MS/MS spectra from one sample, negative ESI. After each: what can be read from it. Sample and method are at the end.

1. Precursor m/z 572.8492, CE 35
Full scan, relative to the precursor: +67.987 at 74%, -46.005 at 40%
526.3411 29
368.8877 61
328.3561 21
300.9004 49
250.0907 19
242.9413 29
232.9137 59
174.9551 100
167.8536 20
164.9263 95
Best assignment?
Likely inorganic or metal-containing ion. Estimated probability 0.80. Elutes at 10.3 min.

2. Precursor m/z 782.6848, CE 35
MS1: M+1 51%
736.6796 100 C46H90NO5- (loss of CH2O2)
706.6700 8 C45H88NO4- (loss of C2H4O3)
636.0704 5
497.7108 4
411.3835 6 C26H51O3-
365.3753 7 C25H49O-
335.6632 4
328.9503 4
309.7225 5
288.2610 4
256.8772 5
241.2155 4
205.0167 4
116.0498 3
105.0598 3
Annotation?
Ion formula probably C47H92NO7-. Estimated probability 0.87. Elutes at 10.3 min.

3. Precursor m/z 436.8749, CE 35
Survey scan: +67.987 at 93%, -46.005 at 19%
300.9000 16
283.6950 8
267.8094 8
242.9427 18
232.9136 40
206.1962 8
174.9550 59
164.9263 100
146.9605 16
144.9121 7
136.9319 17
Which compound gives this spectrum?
Likely inorganic or metal-containing ion. Estimated probability 0.80. Elutes at 10.4 min.

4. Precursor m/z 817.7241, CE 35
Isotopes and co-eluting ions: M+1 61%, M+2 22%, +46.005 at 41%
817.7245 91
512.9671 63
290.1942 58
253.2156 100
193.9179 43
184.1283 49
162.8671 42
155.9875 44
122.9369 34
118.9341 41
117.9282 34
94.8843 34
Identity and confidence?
Ion formula probably C52H97O6-. A better scan would help confirm this. Some main peaks are unassigned, so the spectrum may be mixed. Elutes at 10.4 min.

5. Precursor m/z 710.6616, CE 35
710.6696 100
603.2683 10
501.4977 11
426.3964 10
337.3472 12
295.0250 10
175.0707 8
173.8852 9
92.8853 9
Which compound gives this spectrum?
Ion formula probably C44H88NO5-. This ion alone may not settle the call. The spectrum may be mixed. Elutes at 10.4 min.

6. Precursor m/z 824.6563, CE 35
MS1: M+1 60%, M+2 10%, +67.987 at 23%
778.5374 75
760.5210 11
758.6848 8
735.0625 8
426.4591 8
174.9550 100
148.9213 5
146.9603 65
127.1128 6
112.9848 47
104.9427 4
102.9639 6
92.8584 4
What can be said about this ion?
The ion is C46H91NNaO9-. This ion alone may not settle the call. Some main peaks are unassigned, so the spectrum may be mixed. Elutes at 10.4 min.

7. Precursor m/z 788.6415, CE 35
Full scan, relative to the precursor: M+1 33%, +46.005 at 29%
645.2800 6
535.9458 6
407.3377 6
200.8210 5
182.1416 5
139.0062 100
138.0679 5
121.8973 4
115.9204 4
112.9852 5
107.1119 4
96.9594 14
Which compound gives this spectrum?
Ion formula probably C46H87NNaO7-. This ion alone may not settle the call. Some main peaks are unassigned, so the spectrum may be mixed. Elutes at 10.5 min.

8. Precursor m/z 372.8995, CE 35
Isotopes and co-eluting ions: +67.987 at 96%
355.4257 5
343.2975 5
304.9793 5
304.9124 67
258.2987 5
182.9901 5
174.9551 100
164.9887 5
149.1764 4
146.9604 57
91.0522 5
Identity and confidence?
Likely inorganic or metal-containing ion. Estimated probability 0.80. Elutes at 10.5 min.

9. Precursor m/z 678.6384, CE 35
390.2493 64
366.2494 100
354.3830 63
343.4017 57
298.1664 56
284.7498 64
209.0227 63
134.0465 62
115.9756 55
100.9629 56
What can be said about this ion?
Ion formula probably C43H84NO4-. A better scan would help confirm this. The spectrum may be mixed. Elutes at 10.5 min.

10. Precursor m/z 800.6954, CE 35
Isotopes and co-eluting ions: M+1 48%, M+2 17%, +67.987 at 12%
754.6891 100 C46H92NO6- (loss of CH2O2)
402.3199 25 C22H44NO5-
295.2624 4
283.2626 2
130.0500 5 C5H8NO3-
118.0501 7 C4H8NO3-
Which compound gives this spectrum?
Ion formula probably C47H94NO8-. Likely class: Sphingolipids. Estimated probability 0.77. Elutes at 10.5 min.

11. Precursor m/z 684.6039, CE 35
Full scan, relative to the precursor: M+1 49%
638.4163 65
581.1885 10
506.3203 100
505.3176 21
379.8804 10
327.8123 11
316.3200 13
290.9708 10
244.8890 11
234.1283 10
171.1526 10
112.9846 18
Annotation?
Ion formula probably C42H83ClNO3-. This ion alone may not settle the call. Some main peaks are unassigned, so the spectrum may be mixed. Elutes at 10.6 min.

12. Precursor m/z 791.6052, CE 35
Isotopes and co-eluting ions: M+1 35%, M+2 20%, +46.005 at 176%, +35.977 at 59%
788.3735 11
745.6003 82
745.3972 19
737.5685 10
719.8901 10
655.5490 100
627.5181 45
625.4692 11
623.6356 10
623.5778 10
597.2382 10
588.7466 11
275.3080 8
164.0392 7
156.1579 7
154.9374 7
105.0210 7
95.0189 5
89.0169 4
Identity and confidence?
Neutral losses: CH2O2 to 745.6003, 3 H2O to 737.5685. No confident formula. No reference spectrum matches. Elutes at 10.6 min.

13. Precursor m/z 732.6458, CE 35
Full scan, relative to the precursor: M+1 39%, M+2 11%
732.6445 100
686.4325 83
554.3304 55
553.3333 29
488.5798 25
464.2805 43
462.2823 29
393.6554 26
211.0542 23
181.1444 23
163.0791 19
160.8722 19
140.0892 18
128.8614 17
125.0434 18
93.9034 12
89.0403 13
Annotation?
Ion formula probably C44H87NNaO5-. This ion alone may not settle the call. Some main peaks are unassigned, so the spectrum may be mixed. Elutes at 10.7 min.

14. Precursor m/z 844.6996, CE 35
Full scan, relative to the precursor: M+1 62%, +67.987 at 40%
798.6948 100 C51H92NO5- (loss of CH2O2)
727.2578 4
628.3242 4
627.5150 7 C37H71O7-
481.4032 18 C33H53O2-
453.7745 4
296.2569 9 C18H34NO2-
257.2523 4
254.2474 17 C16H32NO-
227.7729 3
212.2572 3
164.9269 4
117.8412 2
Which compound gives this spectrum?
Ion formula probably C52H94NO7-. Likely class: Prenol lipids. Estimated probability 0.86. Elutes at 10.8 min.

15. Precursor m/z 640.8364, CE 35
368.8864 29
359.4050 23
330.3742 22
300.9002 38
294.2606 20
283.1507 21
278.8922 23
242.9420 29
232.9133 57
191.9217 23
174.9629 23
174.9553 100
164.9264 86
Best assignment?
Likely inorganic or metal-containing ion. Estimated probability 0.80. The spectrum may be mixed. Elutes at 10.8 min.

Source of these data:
Sample origin: Homo sapiens
MS platform: Obitrap ID-X Tribrid
Study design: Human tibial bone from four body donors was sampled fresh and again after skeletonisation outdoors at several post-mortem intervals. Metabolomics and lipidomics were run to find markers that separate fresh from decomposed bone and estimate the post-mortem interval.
Material: tibial bone
Time: 834 days post-mortem
Method: HILIC, negative ESI, metabolomics
Decomposition stage: Skeletonised
Clinical group: deceased body donor
Project: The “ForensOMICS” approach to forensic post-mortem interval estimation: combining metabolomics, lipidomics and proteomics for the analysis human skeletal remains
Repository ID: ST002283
